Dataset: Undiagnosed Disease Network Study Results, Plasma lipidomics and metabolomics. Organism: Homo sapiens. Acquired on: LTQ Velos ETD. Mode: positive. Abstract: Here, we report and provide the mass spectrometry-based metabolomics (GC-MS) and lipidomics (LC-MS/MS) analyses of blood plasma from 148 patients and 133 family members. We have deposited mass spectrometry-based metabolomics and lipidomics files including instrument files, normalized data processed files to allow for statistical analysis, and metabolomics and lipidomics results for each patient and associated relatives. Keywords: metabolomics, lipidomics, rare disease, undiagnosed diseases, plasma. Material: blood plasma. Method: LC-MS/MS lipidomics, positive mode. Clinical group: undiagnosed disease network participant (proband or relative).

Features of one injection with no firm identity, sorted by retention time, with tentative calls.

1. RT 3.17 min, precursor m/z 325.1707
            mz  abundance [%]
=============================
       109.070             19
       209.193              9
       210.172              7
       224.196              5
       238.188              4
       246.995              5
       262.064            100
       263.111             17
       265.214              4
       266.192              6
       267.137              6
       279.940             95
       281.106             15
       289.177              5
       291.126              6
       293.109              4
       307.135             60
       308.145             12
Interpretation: Composition C20H22FN2O+; not identified further. A better scan would help confirm this. Much of the strong signal is not assigned to this ion.

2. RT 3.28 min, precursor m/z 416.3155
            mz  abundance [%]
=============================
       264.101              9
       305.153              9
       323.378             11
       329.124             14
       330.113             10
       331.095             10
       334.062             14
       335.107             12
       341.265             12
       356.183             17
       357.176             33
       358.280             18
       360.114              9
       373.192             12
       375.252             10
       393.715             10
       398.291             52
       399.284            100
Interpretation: Best ion formula, uncertain: C26H42NO3+. Much of the strong signal is not assigned to this ion.

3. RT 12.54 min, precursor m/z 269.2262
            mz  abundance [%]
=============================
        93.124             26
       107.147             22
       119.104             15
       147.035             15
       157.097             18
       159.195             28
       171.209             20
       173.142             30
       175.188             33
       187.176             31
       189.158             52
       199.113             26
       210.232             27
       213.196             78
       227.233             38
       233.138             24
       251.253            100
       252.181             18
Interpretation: No confident formula. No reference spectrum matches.
